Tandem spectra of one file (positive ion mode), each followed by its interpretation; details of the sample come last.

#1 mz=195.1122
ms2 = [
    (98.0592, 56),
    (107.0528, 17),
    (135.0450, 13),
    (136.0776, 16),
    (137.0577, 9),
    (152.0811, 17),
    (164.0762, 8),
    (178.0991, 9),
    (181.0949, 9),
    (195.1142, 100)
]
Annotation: Tentative composition C10H15N2O2+. RT = 52 s

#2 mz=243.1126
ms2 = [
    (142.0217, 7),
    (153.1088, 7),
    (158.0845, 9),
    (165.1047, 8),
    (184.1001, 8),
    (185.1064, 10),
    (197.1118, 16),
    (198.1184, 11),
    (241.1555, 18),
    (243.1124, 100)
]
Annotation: Tentative composition C14H15N2O2+. RT = 59 s

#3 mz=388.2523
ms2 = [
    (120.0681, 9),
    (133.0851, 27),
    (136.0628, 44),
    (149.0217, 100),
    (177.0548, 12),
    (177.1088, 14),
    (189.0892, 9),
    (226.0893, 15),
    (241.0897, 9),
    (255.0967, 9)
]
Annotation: Tentative composition C16H38NO9+. This scan alone may not settle the call. Some main peaks are unassigned, so the spectrum may be mixed. RT = 166 s

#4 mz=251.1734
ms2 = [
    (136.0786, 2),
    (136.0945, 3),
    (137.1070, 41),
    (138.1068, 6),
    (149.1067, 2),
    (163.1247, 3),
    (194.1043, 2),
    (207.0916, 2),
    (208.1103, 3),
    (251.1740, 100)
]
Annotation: By mass alone: 149.1067 C9H13N2+, 137.1070 C8H13N2+. No formula scored well. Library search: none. RT = 169 s

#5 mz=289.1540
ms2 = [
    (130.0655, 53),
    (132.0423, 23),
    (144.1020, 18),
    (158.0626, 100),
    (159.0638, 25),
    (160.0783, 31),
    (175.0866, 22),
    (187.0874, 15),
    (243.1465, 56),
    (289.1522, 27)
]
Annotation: Tentative composition C16H21N2O3+. This scan alone may not settle the call. RT = 170 s

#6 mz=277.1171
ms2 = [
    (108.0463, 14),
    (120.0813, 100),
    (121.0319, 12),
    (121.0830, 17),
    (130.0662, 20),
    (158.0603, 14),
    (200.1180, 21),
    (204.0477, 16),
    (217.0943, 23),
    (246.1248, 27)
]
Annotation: Tentative composition C14H17N2O4+. RT = 170 s

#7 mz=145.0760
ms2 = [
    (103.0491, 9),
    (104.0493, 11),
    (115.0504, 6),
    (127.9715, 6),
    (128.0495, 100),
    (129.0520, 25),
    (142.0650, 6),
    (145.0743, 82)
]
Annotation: Losses from the precursor: NH3 to 128.0495. Candidate ion formulas, none certain: C9H9N2+ (47% of fragment height). Top candidate: [M+H]+ of C9H8N2. Assuming C9H9N2+: fragments: 128.0495 C9H6N+, 104.0493 C7H6N+. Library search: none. RT = 172 s

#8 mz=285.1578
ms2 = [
    (103.0552, 5, "C8H7+ (loss of C9H14N2O2)"),
    (131.0505, 3),
    (137.1065, 41, "C8H13N2+ (loss of C9H8O2)"),
    (138.1120, 3),
    (149.1093, 7),
    (182.1027, 3),
    (193.0972, 6, "C10H13N2O2+ (loss of C7H8)"),
    (194.1054, 8, "C10H14N2O2+•"),
    (195.1066, 3),
    (285.1597, 100)
]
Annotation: Tentative composition C17H21N2O2+. Confidence 0.66. RT = 186 s.
Candidates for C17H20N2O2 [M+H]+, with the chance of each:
  28% tropicamide, CCN(Cc1ccncc1)C(=O)C(CO)c1ccccc1
  72% something else

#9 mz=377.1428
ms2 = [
    (183.0972, 19, "C5H15N2O5+ (loss of C12H6N2O)"),
    (186.0971, 18),
    (229.0978, 56, "C13H13N2O2+ (loss of C4H8N2O4)"),
    (239.0725, 24),
    (241.0936, 28, "C9H13N4O4+ (loss of C8H8O2)"),
    (244.0966, 35, "C14H14NO3+ (loss of C3H7N3O3)"),
    (257.1021, 100),
    (269.0898, 23, "C15H13N2O3+ (loss of C2H8N2O3)"),
    (282.0844, 13, "C12H14N2O6+•"),
    (360.1250, 20)
]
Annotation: Likely formula C17H20N4O6 ([M+H]+, ion C17H21N4O6+). This scan alone may not settle the call. Confidence 0.73. RT = 190 s.
Candidates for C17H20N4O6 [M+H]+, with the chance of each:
  28% Riboflavin, Cc1cc2nc3c(=O)[nH]c(=O)nc-3n(CC(O)C(O)C(O)CO)c2cc1C
  4% C=c1nc2c(c(=O)[nH]1)=Nc1cc(C)c(O)cc1N2CC(O)C(O)C(O)CO
  3% Cc1cc2c(cc1C)N(CC(=O)C(O)C(O)CO)C1=NC(=O)NC(=O)C1N2
  65% something else

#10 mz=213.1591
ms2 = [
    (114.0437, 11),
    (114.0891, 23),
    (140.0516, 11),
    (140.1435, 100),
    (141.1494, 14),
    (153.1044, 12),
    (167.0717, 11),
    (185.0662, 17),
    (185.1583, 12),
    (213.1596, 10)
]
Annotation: Likely formula C11H20N2O2 ([M+H]+, ion C11H21N2O2+). RT = 196 s

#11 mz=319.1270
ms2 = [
    (213.1013, 24, "C13H13N2O+ (loss of C3H6O4)"),
    (226.0738, 41, "C13H10N2O2+•"),
    (227.1120, 15),
    (240.0809, 20),
    (241.0948, 100, "C11H15NO5+•"),
    (242.0969, 19),
    (255.1142, 25, "C15H15N2O2+ (loss of CH2O2 + H2O)"),
    (256.0966, 46, "C15H14NO3+ (loss of CH5NO2)"),
    (275.1081, 45),
    (283.1071, 29, "C16H15N2O3+ (loss of 2 H2O)")
]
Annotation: Likely formula C16H18N2O5 ([M+H]+, ion C16H19N2O5+). Confidence 0.89. RT = 199 s.
Candidates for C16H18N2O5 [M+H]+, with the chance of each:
  9% C=CC1=C(C)C(O)(C=C2NC(=O)C(CCC(=O)O)=C2C)NC1=O
  8% C=CC1=C(C)C(=O)NC1(O)C=C1NC(=O)C(CCC(=O)O)=C1C
  5% C=CC1=C(C)C(=O)NC1=CC1(O)NC(=O)C(CCC(=O)O)=C1C
  78% something else

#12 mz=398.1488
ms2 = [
    (137.0550, 9, "C3H9N2O4+"),
    (170.0429, 8),
    (182.0500, 100, "C6H8N5S+"),
    (231.0682, 15),
    (248.0945, 32),
    (266.0797, 21, "C8H16N3O5S+ (loss of C8H8N2)"),
    (266.1074, 77, "C11H16N5OS+ (loss of C5H8O4)"),
    (267.1153, 14, "C13H19N2O2S+ (loss of C3H5N3O3)"),
    (271.1249, 10),
    (283.1289, 9, "C13H19N2O5+ (loss of C3H5N3S)")
]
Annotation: [M+H]+ of C16H23N5O5S; a weak lead is 2-Methylthioribosyl-trans-zeatin, CSc1nc(NCC=C(C)CO)c2ncn(C3OC(CO)C(O)C3O)c2n1 or something close to it. Likely class: Purine nucleosides. Confidence 0.50. RT = 203 s.
Candidates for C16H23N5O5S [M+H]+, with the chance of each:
  40% 2-Methylthioribosyl-trans-zeatin, CSc1nc(NCC=C(C)CO)c2ncn(C3OC(CO)C(O)C3O)c2n1
  8% CSc1nc(NC(O)C=C(C)C)c2ncn(C3OC(CO)C(O)C3O)c2n1
  4% C=C(C)CC(O)Nc1nc(SC)nc2c1ncn2C1OC(CO)C(O)C1O
  3% CSc1nc(NC=CCCCO)c2ncn(C3OC(CO)C(O)C3O)c2n1
  45% something else

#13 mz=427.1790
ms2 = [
    (107.0839, 12),
    (135.0814, 8, "C9H11O+"),
    (159.1245, 7),
    (175.1154, 8, "C9H19OS+"),
    (176.1157, 8),
    (251.1387, 8),
    (279.2127, 10),
    (329.2106, 100, "C21H29O3+ (loss of H2O4S)"),
    (330.2063, 12),
    (332.2585, 9)
]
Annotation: Tentative composition C21H31O7S+. This scan alone may not settle the call. Confidence 0.89. RT = 208 s

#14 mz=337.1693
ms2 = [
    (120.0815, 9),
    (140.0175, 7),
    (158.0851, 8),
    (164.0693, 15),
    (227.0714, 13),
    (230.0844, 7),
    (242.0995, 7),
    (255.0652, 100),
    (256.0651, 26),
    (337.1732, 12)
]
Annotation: By mass alone: 120.0815 C8H10N+. No formula scored well. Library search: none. RT = 209 s

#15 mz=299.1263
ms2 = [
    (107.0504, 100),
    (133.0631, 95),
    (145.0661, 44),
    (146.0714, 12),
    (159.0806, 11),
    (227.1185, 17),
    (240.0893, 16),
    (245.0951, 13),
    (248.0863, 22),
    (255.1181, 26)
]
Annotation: Composition C18H19O4+; not identified further. This scan alone may not settle the call. Some main peaks are unassigned, so the spectrum may be mixed. RT = 217 s

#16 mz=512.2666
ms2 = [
    (126.0213, 85, "C2H8NO3S+"),
    (159.1148, 40),
    (183.1154, 26, "C14H15+"),
    (199.1474, 52, "C15H19+"),
    (208.0623, 93, "C7H14NO4S+"),
    (209.1305, 28, "C16H17+"),
    (213.1630, 30, "C16H21+"),
    (319.2382, 24),
    (337.2540, 55),
    (462.2665, 100)
]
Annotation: Composition C26H42NO7S+; not identified further. Likely class: Steroids and steroid derivatives. Confidence 0.95. RT = 221 s

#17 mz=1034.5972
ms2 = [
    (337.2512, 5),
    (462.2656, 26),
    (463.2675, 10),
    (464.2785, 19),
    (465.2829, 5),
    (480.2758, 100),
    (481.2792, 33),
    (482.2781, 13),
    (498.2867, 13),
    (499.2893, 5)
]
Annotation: Tentative composition C46H92N5O16S2+. This ion alone may not settle the call. Confidence 0.71. RT = 230 s

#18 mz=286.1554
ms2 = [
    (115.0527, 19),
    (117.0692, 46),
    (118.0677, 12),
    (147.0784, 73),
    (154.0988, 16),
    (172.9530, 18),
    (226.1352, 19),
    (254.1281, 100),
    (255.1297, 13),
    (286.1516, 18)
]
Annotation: Losses from the precursor: CH4O to 254.1281, C2H4O2 to 226.1352. By mass alone: 117.0692 C9H9+. Candidate ion formulas, none certain: C16H20N3O2+ (54% of fragment height). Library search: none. RT = 251 s

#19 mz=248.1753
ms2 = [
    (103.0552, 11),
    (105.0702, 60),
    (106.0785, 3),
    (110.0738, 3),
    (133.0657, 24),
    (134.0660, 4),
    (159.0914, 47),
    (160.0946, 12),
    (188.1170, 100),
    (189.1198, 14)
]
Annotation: Candidate ion formulas, none certain: C14H22N3O+ (61% of fragment height). Top candidate: [M+H]+ of C14H21N3O. Assuming C14H22N3O+: main product ions: 188.1170 C11H14N3+, 159.0914 C10H11N2+, 133.0657 C9H9O+, 105.0702 C8H9+, 103.0552 C8H7+. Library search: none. RT = 256 s

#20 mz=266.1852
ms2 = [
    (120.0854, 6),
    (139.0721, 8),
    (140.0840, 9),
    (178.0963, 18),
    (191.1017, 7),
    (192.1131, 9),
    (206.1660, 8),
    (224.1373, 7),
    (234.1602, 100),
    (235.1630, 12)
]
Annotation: Losses from the precursor: CH4O to 234.1602. Candidate ion formulas, none certain: C14H24N3O2+ (52% of fragment height). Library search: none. RT = 258 s

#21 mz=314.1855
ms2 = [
    (105.0696, 19, "C8H9+"),
    (117.0678, 11),
    (133.0626, 13, "C7H7N3+•"),
    (140.0773, 18),
    (147.0819, 29),
    (152.0828, 11),
    (182.1283, 22, "C9H16N3O+ (loss of C9H8O)"),
    (254.1295, 21, "C15H16N3O+ (loss of C3H8O)"),
    (282.1594, 100, "C17H20N3O+ (loss of CH4O)"),
    (283.1624, 18)
]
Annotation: Likely formula C18H23N3O2 ([M+H]+, ion C18H24N3O2+). Confidence 0.79. RT = 263 s

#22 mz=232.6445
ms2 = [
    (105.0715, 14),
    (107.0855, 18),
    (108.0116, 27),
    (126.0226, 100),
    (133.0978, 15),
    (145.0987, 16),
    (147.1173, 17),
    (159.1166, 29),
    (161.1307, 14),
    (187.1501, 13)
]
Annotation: No formula scored well. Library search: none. RT = 270 s

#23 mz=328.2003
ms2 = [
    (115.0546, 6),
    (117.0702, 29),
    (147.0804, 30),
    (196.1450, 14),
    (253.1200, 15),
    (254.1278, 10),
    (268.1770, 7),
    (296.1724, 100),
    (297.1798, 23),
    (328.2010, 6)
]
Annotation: By mass alone: 117.0702 C9H9+, 115.0546 C9H7+. No formula scored well. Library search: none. RT = 272 s

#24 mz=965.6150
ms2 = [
    (337.2515, 20, "C24H33O+"),
    (412.2825, 100),
    (413.2855, 30),
    (430.2935, 71),
    (431.2971, 19),
    (448.3037, 24),
    (449.3065, 6),
    (464.2828, 22),
    (466.3143, 27),
    (467.3190, 8)
]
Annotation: Tentative composition C54H93O10S2+. This ion alone may not settle the call. Confidence 0.69. RT = 274 s

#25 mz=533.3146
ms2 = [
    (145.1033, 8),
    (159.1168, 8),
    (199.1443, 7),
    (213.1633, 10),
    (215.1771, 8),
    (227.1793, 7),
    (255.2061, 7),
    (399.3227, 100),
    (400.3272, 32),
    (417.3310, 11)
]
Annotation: Composition C27H49O8S+; not identified further. Some main peaks are unassigned, so the spectrum may be mixed. RT = 279 s

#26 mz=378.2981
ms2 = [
    (121.1002, 41, "C9H13+"),
    (135.1177, 33, "C10H15+"),
    (149.1334, 41, "C11H17+"),
    (161.1320, 36, "C12H17+"),
    (173.1329, 42, "C13H17+"),
    (175.1478, 91, "C13H19+"),
    (201.1633, 58, "C15H21+ (loss of C8H19NO3)"),
    (232.1126, 62),
    (283.2403, 100, "C21H31+ (loss of C2H9NO3)"),
    (325.2490, 48)
]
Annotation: Composition C23H40NO3+; not identified further. Likely class: Steroids and steroid derivatives. This scan alone may not settle the call. Confidence 0.95. RT = 280 s

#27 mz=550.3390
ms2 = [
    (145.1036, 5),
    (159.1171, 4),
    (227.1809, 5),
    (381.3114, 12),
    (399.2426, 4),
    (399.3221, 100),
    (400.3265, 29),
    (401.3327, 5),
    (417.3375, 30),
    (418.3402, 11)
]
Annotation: Likely formula C27H48O8S ([M+NH4]+, ion C27H52NO8S+). RT = 282 s

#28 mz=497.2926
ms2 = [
    (126.0218, 48),
    (135.1175, 25, "C10H15+"),
    (161.1324, 27, "C12H17+"),
    (201.1640, 62, "C15H21+"),
    (208.0643, 45),
    (215.1800, 53, "C16H23+"),
    (321.2591, 28, "C21H37S+ (loss of C6H8O6)"),
    (339.2679, 56, "C24H35O+ (loss of C3H10O5S)"),
    (399.3253, 73, "C27H43O2+ (loss of H2O4S)"),
    (464.2811, 100)
]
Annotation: Composition C27H45O6S+; not identified further. Likely class: Steroids and steroid derivatives. Confidence 0.95. RT = 287 s

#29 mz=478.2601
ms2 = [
    (126.0212, 71, "C2H8NO3S+"),
    (159.1159, 33, "C12H15+"),
    (199.1476, 38, "C15H19+"),
    (208.0624, 47, "C7H14NO4S+"),
    (217.1593, 59, "C15H21O+"),
    (335.2346, 60, "C24H31O+ (loss of C2H9NO4S)"),
    (342.1699, 31, "C20H24NO4+ (loss of C6H16OS)"),
    (353.2440, 100),
    (476.3769, 45),
    (478.2658, 43, "C26H40NO5S+ (precursor)")
]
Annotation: Likely formula C26H39NO5S ([M+H]+, ion C26H40NO5S+). Likely class: Steroids and steroid derivatives. Confidence 0.89. RT = 287 s.
Candidates, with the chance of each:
  17% CC(CCC(=O)NCCS(=O)(=O)O)C1CCC2C3C=CC4=CC(=O)CCC4(C)C3CCC12C as [M+H]+ (in silico)
  6% CC(CCC(=O)NCCS(=O)(=O)O)C1CCC2C3C(O)CC4=CC(=O)CCC4(C)C3CCC12C as [M+H-H2O]+
  77% something else

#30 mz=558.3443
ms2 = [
    (126.0218, 69, "C2H8NO3S+"),
    (201.1638, 41, "C15H21+"),
    (215.1769, 41),
    (283.2419, 33, "C21H31+"),
    (457.3283, 53, "C29H45O4+ (loss of H7NO3S)"),
    (458.3395, 38),
    (475.3386, 100, "C29H47O5+ (loss of H5NO2S)"),
    (476.3421, 88, "C25H50NO5S+ (loss of C4H2O2)"),
    (504.3120, 39, "C29H46NO4S+ (loss of 3 H2O)"),
    (534.2239, 35)
]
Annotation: Tentative composition C29H52NO7S+. Likely class: Steroids and steroid derivatives. Confidence 0.59. RT = 289 s.
Candidates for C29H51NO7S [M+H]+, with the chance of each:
  10% CC(CCCC(C)C1CCC2C3C(O)CC4CC(O)CCC4(C)C3CC(O)C12C)C(=O)NCCS(=O)(=O)O
  90% something else

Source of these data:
Source given for the study: animalia
Acquired on: maXis
Preparation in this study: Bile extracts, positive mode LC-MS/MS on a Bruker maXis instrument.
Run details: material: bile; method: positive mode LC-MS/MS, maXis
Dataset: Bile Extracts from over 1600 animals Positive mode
